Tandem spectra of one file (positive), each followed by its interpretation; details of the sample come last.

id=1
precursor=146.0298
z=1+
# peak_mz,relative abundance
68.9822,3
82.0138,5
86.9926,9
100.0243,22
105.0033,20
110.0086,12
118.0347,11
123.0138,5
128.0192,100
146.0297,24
Likely magnesium adduct ion: MgC3H8NO4+. Retention 1.2 min.

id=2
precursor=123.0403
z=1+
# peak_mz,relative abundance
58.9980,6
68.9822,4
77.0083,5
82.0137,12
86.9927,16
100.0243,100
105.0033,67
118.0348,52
Likely magnesium adduct ion: MgC4H7N2O+. Retention 1.2 min.

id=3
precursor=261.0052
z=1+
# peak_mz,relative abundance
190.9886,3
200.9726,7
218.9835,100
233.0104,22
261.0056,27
Likely metal adduct ion. Retention 1.2 min.

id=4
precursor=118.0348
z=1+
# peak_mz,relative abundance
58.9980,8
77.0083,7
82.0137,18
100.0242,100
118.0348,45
Likely magnesium adduct ion: MgC2H8NO3+. Retention 1.2 min.

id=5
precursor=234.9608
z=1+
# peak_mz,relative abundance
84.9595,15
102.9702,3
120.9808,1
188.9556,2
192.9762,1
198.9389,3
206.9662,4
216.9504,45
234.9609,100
Likely inorganic or metal-containing ion. Retention 1.2 min.

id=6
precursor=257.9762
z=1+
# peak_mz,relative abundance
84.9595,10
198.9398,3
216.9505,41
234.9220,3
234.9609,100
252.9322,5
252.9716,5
Likely inorganic or metal-containing ion. Retention 1.2 min.

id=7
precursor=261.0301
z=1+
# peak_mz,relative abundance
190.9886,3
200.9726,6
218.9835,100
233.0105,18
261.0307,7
Likely inorganic or metal-containing ion. Retention 1.2 min.

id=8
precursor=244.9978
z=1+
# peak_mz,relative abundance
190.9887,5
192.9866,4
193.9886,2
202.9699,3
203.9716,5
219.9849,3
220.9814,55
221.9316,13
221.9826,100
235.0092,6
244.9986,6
Likely inorganic or metal-containing ion. Retention 1.2 min.

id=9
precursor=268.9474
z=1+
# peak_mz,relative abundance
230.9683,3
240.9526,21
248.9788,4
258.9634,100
Likely inorganic or metal-containing ion. Retention 1.2 min.

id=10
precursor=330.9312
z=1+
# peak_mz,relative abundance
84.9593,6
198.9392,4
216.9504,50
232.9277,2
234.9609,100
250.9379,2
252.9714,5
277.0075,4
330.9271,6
Likely inorganic or metal-containing ion. Retention 1.2 min.

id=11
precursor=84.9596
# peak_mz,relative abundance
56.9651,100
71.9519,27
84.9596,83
Likely inorganic or metal-containing ion. Retention 1.2 min.

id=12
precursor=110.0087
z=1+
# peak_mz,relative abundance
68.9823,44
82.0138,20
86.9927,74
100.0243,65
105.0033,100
Likely magnesium adduct ion: MgC3H4NO2+. Retention 1.3 min.

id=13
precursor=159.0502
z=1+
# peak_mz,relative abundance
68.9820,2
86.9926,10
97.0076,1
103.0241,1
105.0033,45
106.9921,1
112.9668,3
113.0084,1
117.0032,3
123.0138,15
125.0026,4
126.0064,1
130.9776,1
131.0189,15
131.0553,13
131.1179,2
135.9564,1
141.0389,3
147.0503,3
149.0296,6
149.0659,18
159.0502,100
Losses from the precursor: CO to 131.0553, C2H4 to 131.0189. No formula scored well. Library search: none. Retention 1.3 min.

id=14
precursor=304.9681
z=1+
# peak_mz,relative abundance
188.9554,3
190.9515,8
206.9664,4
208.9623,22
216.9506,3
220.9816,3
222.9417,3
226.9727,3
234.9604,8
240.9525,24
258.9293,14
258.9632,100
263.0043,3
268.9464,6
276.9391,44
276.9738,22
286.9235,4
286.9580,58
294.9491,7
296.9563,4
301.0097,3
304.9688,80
Likely inorganic or metal-containing ion. Retention 1.3 min.

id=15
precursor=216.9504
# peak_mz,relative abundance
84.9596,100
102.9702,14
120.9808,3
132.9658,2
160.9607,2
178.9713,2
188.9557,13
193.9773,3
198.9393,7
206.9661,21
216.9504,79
Likely inorganic or metal-containing ion. Retention 1.3 min.

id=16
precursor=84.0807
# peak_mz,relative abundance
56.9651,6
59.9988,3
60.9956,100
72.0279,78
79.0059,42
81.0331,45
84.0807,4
Ion formula probably C5H10N+. Much of the strong signal is not assigned to this ion. Retention 1.3 min.

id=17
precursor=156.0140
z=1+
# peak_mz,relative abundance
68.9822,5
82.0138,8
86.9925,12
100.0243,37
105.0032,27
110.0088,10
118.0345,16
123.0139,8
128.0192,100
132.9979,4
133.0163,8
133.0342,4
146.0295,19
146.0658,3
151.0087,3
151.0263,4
Likely magnesium adduct ion: MgC4H6NO4+. Retention 1.3 min.

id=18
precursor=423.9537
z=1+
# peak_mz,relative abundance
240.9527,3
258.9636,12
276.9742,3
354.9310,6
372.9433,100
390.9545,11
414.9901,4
Likely inorganic or metal-containing ion. Retention 1.3 min.

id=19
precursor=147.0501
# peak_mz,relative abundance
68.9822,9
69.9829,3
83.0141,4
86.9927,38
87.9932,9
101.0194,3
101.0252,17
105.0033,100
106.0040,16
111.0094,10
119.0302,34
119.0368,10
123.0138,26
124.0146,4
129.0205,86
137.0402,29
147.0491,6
Likely magnesium adduct ion: MgC4H11O4+. Retention 1.3 min.

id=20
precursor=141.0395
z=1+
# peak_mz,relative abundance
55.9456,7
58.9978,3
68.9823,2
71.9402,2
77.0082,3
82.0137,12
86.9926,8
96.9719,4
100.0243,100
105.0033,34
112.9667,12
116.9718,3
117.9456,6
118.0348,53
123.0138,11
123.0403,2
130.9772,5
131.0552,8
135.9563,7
Likely magnesium adduct ion: MgC5H9O3+. Retention 1.3 min.

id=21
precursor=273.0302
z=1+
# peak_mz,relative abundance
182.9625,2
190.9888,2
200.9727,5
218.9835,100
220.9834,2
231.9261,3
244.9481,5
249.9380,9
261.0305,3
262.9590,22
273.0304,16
Likely inorganic or metal-containing ion. Retention 1.3 min.

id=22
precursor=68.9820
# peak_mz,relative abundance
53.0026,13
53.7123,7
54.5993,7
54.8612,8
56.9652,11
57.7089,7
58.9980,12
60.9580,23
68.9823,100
Likely inorganic or metal-containing ion. A better scan would help confirm this. Retention 1.3 min.

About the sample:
Organism: Homo sapiens
This injection: treatment: vegan diet; material: stool; method: LC-MS/MS positive, data-dependent MS2 setting IE0; extract: wet
Data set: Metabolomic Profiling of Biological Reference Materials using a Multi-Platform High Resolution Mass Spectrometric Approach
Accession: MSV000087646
